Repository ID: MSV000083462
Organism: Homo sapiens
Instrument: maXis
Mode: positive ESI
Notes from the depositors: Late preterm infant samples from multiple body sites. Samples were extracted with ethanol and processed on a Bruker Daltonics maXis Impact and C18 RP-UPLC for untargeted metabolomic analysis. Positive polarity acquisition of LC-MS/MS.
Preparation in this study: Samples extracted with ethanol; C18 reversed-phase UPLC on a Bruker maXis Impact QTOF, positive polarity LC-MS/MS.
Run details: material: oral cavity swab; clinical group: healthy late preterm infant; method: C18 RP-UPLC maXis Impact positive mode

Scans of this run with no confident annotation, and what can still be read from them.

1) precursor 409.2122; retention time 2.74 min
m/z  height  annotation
109.033  8
124.043  11
141.059  6
149.065  6
181.061  4  C8H9N2O3+
197.024  4
268.092  17
269.094  4
391.207  86  C24H27N2O3+ (H2O lost)
392.210  18
407.197  8
409.215  100  C24H29N2O4+ (precursor)
Call: Best ion formula, uncertain: C24H29N2O4+.

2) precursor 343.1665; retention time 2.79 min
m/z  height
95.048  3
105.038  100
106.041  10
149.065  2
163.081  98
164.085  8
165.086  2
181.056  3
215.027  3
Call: Best ion formula, uncertain: C19H23N2O4+. Another ion of the same compound would help confirm this. Some main peaks are unassigned, so the spectrum may be mixed.

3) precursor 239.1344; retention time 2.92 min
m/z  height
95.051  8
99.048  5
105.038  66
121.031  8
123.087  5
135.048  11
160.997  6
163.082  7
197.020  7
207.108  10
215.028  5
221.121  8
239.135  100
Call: Losses from the precursor: CH4O to 207.108. Formula: undetermined. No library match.

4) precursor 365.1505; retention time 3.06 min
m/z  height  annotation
105.035  5  C7H5O+
163.081  5
164.087  5
215.033  6
217.084  10  C11H14NaO3+
234.133  14
235.091  5
235.138  6
243.112  9
365.150  100  C19H22N2NaO4+ (precursor)
Call: Best ion formula, uncertain: C19H22N2NaO4+. Another ion of the same compound would help confirm this.

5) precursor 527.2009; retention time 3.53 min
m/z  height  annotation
125.067  2
153.063  12  C5H10N2NaO2+
154.069  3
155.077  3
181.058  100  C6H10N2NaO3+
182.061  11
185.090  22  C6H14N2NaO3+
186.092  3
199.070  3
283.166  3
325.108  5
337.120  24
338.123  5
343.120  2
Call: Likely formula C25H32N2O9 ([M+Na]+, ion C25H32N2NaO9+). Another ion of the same compound would help confirm this.

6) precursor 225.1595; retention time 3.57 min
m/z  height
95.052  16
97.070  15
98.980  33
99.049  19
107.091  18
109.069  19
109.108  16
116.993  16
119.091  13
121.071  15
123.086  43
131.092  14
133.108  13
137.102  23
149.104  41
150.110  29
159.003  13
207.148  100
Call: Losses from the precursor: H2O to 207.148. Formula: undetermined. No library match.

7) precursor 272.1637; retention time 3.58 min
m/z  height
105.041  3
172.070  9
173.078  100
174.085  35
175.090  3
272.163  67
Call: Best ion formula, uncertain: C15H23NNaO2+. Another ion of the same compound would help confirm this. Some main peaks are unassigned, so the spectrum may be mixed.

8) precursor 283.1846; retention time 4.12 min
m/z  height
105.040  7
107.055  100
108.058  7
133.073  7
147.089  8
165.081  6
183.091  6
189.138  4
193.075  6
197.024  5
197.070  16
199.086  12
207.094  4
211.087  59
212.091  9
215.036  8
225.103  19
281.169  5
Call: Likely calcium adduct ion: CaC14H29NO2+.

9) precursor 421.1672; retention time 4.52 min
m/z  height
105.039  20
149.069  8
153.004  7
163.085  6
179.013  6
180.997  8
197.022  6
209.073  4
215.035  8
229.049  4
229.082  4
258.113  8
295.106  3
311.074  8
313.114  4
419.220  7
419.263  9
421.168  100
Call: Best ion formula, uncertain: C23H26NaO6+. Another ion of the same compound would help confirm this.

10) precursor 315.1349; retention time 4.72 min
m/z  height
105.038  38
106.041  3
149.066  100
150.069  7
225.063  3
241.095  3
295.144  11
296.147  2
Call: Best ion formula, uncertain: C17H19N2O4+. A better scan would help confirm this. Some main peaks are unassigned, so the spectrum may be mixed.

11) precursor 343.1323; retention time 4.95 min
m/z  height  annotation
105.037  31  C4H9OS+
123.082  14  C8H11O+
124.089  7
129.073  7  C7H13S+
141.061  9
154.070  16
155.076  11
156.085  100  C8H14NS+
157.092  29
158.098  3
163.080  27  C7H15O2S+
172.081  4
186.039  4
188.076  10
197.100  4  C11H17OS+
204.050  19  C11H10NOS+
277.152  10  C13H22N2NaO3+ (H2O2S lost)
343.131  28  C13H24N2NaO5S+ (precursor)
Call: Best ion formula, uncertain: C13H24N2NaO5S+. The call may need more than this one scan.

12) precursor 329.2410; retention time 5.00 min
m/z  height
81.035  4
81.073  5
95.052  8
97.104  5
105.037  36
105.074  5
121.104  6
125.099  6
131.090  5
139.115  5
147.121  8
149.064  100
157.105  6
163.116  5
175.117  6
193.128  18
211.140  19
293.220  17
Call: Best ion formula, uncertain: C17H33N2O4+. The call may need more than this one scan. Some main peaks are unassigned, so the spectrum may be mixed.

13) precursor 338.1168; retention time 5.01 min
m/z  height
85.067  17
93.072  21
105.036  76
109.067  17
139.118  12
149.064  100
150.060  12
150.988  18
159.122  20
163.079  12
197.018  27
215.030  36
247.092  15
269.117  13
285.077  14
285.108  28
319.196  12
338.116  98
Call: Small ions: 109.067 C7H9O+, 93.072 C7H9+. Formula: undetermined. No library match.

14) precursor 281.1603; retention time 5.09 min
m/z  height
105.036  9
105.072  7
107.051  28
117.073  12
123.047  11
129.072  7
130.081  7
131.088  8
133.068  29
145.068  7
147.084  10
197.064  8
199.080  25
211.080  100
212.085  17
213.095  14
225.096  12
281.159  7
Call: Losses from the precursor: C4H8 to 225.096. Ranked ion formulas (unconfirmed): C16H25O2S+ (100% of fragment height). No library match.

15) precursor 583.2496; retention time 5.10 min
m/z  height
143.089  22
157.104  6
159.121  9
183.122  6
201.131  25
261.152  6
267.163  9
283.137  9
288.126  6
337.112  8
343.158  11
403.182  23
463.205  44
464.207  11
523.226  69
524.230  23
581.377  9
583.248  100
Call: Losses from the precursor: C2H4O2 to 523.226, C6H12O6 to 403.182. Formula: undetermined. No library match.

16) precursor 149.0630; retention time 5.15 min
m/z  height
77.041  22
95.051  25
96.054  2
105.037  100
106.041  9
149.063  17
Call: Ranked ion formulas (unconfirmed): C6H13O2S+ (78% of fragment height). Under C6H13O2S+: main product ions: 105.037 C4H9OS+, 95.051 C6H7O+, 77.041 C3H9S+. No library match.

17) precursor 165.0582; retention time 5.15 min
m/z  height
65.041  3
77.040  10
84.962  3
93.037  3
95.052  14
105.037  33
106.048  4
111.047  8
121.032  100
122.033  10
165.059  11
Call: Losses from the precursor: C2H4O2 to 105.037. Ranked ion formulas (unconfirmed): C6H13O3S+ (56% of fragment height). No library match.

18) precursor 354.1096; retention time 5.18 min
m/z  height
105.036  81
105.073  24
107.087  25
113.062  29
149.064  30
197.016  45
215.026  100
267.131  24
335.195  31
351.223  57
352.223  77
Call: Small ions: 113.062 C6H9O2+, 107.087 C8H11+. Formula: undetermined. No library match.

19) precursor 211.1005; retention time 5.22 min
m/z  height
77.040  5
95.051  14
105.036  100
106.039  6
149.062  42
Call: Ranked ion formulas (unconfirmed): C8H19O4S+ (79% of fragment height). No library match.

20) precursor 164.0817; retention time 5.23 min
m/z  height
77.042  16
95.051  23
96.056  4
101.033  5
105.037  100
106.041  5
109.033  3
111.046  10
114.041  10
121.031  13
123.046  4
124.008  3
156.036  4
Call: Best ion formula, uncertain: C8H10N3O+. Some main peaks are unassigned, so the spectrum may be mixed.

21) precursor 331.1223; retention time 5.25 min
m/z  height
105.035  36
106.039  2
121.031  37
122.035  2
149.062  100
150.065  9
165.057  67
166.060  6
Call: Ranked ion formulas (unconfirmed): C16H19N4O2S+ (100% of fragment height). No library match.

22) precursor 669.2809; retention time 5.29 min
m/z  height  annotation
169.103  12  C13H13+
227.146  20  C16H19O+
228.149  4
287.171  5
337.109  16
338.112  5
353.105  9
369.174  6  C15H29O10+
371.177  5
429.197  9  C17H33O12+
489.215  13
490.220  5
549.238  33
550.242  6
609.259  55
610.266  20
611.268  5
669.281  100  C30H46NaO15+ (precursor)
Call: Best ion formula, uncertain: C30H46NaO15+. A better scan would help confirm this.

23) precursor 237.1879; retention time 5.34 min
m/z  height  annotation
81.071  7  C6H9+
91.056  5  C7H7+
93.073  3
95.050  6  C6H7O+
105.035  100  C7H5O+
105.072  9  C8H9+
106.039  4
107.088  3
109.066  6  C7H9O+
109.104  4
119.087  4
123.047  3
123.118  4  C9H15+
127.113  8  C8H15O+
133.104  10
145.104  5
151.114  9  C10H15O+ (C5H10O lost)
163.078  15
Call: Likely formula C15H24O2 ([M+H]+, ion C15H25O2+).

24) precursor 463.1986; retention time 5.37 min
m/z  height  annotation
105.034  2  C7H5O+
109.069  1
149.063  3
175.118  1
215.025  1
233.080  5
243.087  1
261.112  1
271.121  1  C13H19O6+
285.067  2
341.161  1
347.114  25  C16H20NaO7+
348.117  5
383.171  1
460.268  1
461.176  1
461.251  2
463.199  100  C22H32NaO9+ (precursor)
Call: Likely formula C22H32O9 ([M+Na]+, ion C22H32NaO9+). A better scan would help confirm this.

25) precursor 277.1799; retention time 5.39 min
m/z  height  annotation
81.073  21
91.058  8
93.071  18  C7H9+
95.086  10  C7H11+
105.071  12  C8H9+
107.086  9  C8H11+
109.102  11  C8H13+
121.066  9  C8H9O+
121.103  15  C9H13+
125.060  8  C7H9O2+
133.105  9
135.119  8
147.119  9  C11H15+
149.098  7  C10H13O+
197.015  7
215.021  7
275.280  15
277.181  100  C17H25O3+ (precursor)
Call: Best ion formula, uncertain: C17H25O3+.
